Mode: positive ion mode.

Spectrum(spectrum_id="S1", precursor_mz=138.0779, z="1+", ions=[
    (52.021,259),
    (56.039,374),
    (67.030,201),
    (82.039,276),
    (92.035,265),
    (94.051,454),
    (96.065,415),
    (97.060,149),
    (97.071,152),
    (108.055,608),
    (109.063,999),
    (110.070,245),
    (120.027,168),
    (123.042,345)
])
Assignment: Fragments with one fitting formula: 67.030 C3H3N2+. Ranked ion formulas (unconfirmed): C5H8N5+ (48% of fragment height). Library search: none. tR 1.0 min.

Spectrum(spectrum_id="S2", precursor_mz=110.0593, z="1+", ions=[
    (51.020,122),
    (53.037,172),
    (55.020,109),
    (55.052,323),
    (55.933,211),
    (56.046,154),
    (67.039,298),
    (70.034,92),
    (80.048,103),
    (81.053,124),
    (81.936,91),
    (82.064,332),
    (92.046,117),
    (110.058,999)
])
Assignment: Mass differences fit CO to 82.064, CH2O to 80.048. No formula scored well. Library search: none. tR 0.7 min.

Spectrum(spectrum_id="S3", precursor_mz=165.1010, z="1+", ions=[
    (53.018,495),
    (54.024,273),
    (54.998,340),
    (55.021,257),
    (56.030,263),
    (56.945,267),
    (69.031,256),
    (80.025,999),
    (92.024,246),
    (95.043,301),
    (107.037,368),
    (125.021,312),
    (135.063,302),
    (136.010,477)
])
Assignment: Ion formula probably C9H13N2O+. A better scan would help confirm this. Some main peaks are unassigned, so the spectrum may be mixed. tR 0.9 min.

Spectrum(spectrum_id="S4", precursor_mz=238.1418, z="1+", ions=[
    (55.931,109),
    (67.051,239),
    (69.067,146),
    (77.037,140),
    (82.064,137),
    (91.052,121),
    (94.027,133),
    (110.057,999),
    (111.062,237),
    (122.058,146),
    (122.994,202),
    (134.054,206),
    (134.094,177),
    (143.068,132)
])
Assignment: C13H20NO3+; most likely C13H19NO3 as [M+H]+. No structure assigned. Some main peaks are unassigned, so the spectrum may be mixed. tR 0.7 min.

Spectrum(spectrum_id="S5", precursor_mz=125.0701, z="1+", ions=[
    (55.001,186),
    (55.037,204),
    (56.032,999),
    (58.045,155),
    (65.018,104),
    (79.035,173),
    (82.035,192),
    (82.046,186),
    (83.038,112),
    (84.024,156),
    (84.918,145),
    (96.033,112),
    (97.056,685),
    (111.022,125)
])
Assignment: Composition C6H9N2O+; not identified further. A better scan would help confirm this. Some main peaks are unassigned, so the spectrum may be mixed. tR 0.8 min.

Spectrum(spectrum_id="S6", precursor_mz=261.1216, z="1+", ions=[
    (68.037,155),
    (70.052,921),
    (71.055,130),
    (77.025,127),
    (91.038,524,"C3H7O3+"),
    (96.030,144),
    (98.046,409),
    (107.035,999),
    (108.035,100),
    (113.057,104),
    (119.038,161),
    (136.063,88),
    (154.057,154),
    (158.085,100)
])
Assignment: Composition C14H17N2O3+; not identified further. A better scan would help confirm this. Estimated probability 0.95. tR 1.0 min.

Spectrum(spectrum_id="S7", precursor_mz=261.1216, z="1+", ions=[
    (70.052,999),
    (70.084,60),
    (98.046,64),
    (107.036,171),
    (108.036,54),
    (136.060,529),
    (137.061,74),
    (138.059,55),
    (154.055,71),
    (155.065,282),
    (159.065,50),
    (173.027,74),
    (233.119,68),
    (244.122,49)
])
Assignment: Tentatively cyclo(tyrosyl-prolyl), O=C1NC(Cc2ccc(O)cc2)C(=O)N2CCCC12 or a related isomer (C14H16N2O3, [M+H]+). A better scan would help confirm this. Estimated probability 0.54. tR 1.0 min.
Ranked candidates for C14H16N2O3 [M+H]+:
- cyclo(tyrosyl-prolyl), O=C1NC(Cc2ccc(O)cc2)C(=O)N2CCCC12: 0.54
- something else: 0.46

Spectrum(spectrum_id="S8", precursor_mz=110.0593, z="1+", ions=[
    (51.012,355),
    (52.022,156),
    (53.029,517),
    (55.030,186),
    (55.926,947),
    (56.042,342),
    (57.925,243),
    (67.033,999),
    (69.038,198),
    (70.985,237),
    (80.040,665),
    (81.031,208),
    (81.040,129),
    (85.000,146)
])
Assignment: Ion formula probably C6H8NO+. A better scan would help confirm this. Some main peaks are unassigned, so the spectrum may be mixed. tR 0.6 min.

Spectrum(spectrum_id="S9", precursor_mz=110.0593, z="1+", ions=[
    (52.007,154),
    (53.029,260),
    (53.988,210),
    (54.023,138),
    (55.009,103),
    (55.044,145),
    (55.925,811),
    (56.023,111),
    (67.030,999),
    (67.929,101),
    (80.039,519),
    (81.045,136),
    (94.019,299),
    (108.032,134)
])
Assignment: Ion formula probably C6H8NO+. Some main peaks are unassigned, so the spectrum may be mixed. tR 0.7 min.

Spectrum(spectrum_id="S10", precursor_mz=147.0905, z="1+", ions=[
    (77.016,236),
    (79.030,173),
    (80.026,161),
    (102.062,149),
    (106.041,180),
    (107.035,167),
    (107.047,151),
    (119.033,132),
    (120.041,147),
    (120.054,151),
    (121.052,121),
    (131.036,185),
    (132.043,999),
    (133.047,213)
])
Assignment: Ion formula probably C9H11N2+. A better scan would help confirm this. tR 0.8 min.

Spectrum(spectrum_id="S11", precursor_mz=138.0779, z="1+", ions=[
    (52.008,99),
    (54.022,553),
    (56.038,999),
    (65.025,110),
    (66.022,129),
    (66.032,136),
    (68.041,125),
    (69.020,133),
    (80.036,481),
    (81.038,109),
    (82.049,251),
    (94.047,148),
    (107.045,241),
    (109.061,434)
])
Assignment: No formula scored well. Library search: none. tR 1.0 min.

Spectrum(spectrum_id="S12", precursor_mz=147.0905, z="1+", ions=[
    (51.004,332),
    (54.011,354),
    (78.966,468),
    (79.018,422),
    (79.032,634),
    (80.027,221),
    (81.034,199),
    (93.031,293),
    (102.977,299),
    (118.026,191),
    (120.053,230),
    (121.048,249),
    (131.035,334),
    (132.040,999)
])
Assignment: Ion formula probably C9H11N2+. A better scan would help confirm this. tR 0.9 min.

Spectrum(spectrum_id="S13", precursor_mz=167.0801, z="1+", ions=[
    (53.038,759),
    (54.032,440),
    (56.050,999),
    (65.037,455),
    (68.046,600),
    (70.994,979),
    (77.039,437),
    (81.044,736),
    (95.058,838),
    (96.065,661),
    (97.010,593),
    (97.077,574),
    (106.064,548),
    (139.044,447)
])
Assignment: Ion formula probably C8H11N2O2+. Some main peaks are unassigned, so the spectrum may be mixed. tR 0.7 min.

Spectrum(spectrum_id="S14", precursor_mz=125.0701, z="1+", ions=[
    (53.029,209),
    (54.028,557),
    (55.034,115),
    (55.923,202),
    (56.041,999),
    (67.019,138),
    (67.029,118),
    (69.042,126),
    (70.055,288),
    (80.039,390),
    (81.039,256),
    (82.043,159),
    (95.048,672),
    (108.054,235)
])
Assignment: Composition C6H9N2O+; not identified further. A better scan would help confirm this. Some main peaks are unassigned, so the spectrum may be mixed. tR 0.7 min.

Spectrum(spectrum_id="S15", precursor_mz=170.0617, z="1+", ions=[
    (65.036,136),
    (89.038,74,"C7H5+ (CH7NOS lost)"),
    (99.025,118,"C5H7S+ (C3H5NO lost)"),
    (126.034,73),
    (130.063,169),
    (138.036,188,"C7H8NS+ (CH4O lost)"),
    (139.043,999),
    (140.047,143),
    (143.058,89),
    (144.076,122),
    (146.064,108),
    (152.052,118,"C8H10NS+ (H2O lost)"),
    (155.057,72),
    (170.062,695,"C8H12NOS+ precursor")
])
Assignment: Ion formula probably C8H12NOS+. Estimated probability 0.60. tR 0.7 min.

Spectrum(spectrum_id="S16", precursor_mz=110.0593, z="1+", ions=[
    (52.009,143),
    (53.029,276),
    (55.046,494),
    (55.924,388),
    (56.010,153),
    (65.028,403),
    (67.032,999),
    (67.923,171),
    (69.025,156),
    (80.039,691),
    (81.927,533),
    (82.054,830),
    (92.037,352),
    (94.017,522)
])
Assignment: Composition C6H8NO+; not identified further. A better scan would help confirm this. Some main peaks are unassigned, so the spectrum may be mixed. tR 0.7 min.

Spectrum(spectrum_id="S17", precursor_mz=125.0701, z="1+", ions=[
    (55.018,185,"C3H3O+ (C3H6N2 lost)"),
    (56.048,380,"C3H6N+ (C3H3NO lost)"),
    (57.052,93),
    (66.030,182),
    (83.045,91),
    (86.097,85),
    (95.059,111,"C5H7N2+ (CH2O lost)"),
    (96.007,86),
    (96.067,123),
    (97.075,999,"C5H9N2+ (CO lost)"),
    (107.058,201),
    (108.043,123,"C6H6NO+ (NH3 lost)"),
    (108.063,194),
    (125.070,959,"C6H9N2O+ precursor")
])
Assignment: C6H9N2O+; most likely C6H8N2O as [M+H]+. No structure assigned. A better scan would help confirm this. Estimated probability 0.91. tR 0.7 min.
Ranked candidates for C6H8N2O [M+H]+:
- 3,5-dimethyl-1H-pyridazin-6-one, Cc1cc(C)c(=O)[nH]n1: 0.22
- 2,6-dimethyl-2H-pyrazin-5-one, CC1=NC(C)C=NC1=O: 0.05
- 2-hydroxy-3,6-dimethylpyrazine, Cc1cnc(C)c(=O)[nH]1: 0.03
- something else: 0.70

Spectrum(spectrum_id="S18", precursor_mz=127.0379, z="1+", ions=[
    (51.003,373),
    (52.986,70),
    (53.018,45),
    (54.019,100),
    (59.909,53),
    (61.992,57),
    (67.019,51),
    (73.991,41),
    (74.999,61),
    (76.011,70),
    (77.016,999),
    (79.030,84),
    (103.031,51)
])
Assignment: Ion formula probably C6H7O3+. A better scan would help confirm this. Some main peaks are unassigned, so the spectrum may be mixed. tR 0.9 min.

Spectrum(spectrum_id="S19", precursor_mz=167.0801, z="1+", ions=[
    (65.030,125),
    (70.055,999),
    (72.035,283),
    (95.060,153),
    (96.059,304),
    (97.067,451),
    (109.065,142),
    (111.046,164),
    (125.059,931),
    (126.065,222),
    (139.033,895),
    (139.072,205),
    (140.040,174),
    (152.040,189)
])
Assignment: Ion formula probably C8H11N2O2+. A better scan would help confirm this. Some main peaks are unassigned, so the spectrum may be mixed. tR 0.6 min.

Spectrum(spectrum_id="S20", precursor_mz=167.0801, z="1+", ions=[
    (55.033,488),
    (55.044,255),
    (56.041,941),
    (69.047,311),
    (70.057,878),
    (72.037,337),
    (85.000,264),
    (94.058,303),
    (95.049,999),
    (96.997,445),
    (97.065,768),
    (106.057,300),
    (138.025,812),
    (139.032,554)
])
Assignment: Ion formula probably C8H11N2O2+. A better scan would help confirm this. Some main peaks are unassigned, so the spectrum may be mixed. tR 0.6 min.

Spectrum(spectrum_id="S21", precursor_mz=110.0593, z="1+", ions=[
    (53.038,412,"C4H5+ (C2H3NO lost)"),
    (54.028,140),
    (54.053,83),
    (55.932,334),
    (56.049,290,"C3H6N+ (C3H2O lost)"),
    (57.046,123),
    (65.038,130,"C5H5+ (CH3NO lost)"),
    (67.041,999),
    (75.006,153),
    (76.014,205),
    (79.015,236),
    (80.046,241),
    (83.063,100),
    (94.028,93,"C5H4NO+ (CH4 lost)")
])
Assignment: C6H8NO+; most likely C6H7NO as [M+H]+. No structure assigned. Estimated probability 0.83. tR 0.7 min.
Ranked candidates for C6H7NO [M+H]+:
- 6-Methyl-3-hydroxypyridine, Cc1ccc(O)cn1: 0.07
- 1-Methyl-2-pyridone, Cn1ccccc1=O: 0.07
- something else: 0.86

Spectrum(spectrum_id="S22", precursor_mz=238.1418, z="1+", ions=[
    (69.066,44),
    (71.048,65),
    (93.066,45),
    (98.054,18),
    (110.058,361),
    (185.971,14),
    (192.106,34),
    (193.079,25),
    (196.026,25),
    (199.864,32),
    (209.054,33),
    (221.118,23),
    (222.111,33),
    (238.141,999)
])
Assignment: Ion formula probably C13H20NO3+. A better scan would help confirm this. tR 0.7 min.

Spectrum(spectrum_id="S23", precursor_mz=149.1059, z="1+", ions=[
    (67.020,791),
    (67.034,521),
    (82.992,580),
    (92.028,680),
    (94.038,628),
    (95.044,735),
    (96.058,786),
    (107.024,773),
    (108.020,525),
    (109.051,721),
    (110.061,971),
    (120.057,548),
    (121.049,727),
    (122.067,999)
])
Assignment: Ion formula probably C9H13N2+. A better scan would help confirm this. tR 0.8 min.

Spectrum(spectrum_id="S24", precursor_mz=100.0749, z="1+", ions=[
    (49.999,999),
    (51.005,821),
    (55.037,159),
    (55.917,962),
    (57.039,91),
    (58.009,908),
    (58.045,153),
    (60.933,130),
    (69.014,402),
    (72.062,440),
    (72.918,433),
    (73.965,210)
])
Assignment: Composition C5H10NO+; not identified further. A better scan would help confirm this. Some main peaks are unassigned, so the spectrum may be mixed. tR 0.8 min.

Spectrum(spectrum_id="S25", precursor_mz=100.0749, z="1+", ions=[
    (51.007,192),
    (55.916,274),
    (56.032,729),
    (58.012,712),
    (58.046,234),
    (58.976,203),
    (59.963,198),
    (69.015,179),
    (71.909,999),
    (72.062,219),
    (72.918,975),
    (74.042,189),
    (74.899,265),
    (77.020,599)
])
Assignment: Composition C5H10NO+; not identified further. A better scan would help confirm this. Some main peaks are unassigned, so the spectrum may be mixed. tR 0.8 min.

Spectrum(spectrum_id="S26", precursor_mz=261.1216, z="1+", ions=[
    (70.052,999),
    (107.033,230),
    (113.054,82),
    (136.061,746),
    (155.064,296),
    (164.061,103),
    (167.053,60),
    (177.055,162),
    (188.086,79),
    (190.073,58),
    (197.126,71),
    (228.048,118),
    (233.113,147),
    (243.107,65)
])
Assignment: Composition C14H17N2O3+; not identified further. A better scan would help confirm this. tR 1.0 min.

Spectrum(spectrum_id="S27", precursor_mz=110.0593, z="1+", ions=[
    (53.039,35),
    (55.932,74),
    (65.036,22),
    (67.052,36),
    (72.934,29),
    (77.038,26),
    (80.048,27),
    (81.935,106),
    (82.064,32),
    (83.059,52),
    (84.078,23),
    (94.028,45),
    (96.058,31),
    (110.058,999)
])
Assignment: Mass differences fit CO to 82.064, CH2O to 80.048. Fragments with one fitting formula: 53.039 C4H5+. No formula scored well. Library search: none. tR 0.7 min.

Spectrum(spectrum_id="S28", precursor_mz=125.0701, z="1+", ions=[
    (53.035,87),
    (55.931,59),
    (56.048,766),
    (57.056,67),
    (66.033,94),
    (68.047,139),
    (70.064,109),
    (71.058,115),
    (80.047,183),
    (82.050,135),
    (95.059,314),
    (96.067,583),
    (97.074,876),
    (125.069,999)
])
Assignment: Mass differences fit CH2O to 95.059. Fragments with one fitting formula: 70.064 C4H8N+, 56.048 C3H6N+. No formula scored well. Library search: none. tR 0.7 min.

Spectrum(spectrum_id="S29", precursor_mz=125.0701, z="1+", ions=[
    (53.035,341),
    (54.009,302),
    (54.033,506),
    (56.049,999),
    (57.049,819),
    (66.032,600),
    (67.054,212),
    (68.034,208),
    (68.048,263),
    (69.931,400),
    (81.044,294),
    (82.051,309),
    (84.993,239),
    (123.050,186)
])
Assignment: C6H9N2O+; most likely C6H8N2O as [M+H]+. No structure assigned. Some main peaks are unassigned, so the spectrum may be mixed. tR 0.7 min.

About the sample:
Organism or sample type: Antarctic bacteria
Acquired on: Agilent QTOF
Preparation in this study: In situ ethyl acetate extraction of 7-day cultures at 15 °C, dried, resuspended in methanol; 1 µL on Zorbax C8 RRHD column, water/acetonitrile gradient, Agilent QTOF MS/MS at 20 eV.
Treatment: sodium nitroprusside (SNP)
Medium: ISP2
Dataset: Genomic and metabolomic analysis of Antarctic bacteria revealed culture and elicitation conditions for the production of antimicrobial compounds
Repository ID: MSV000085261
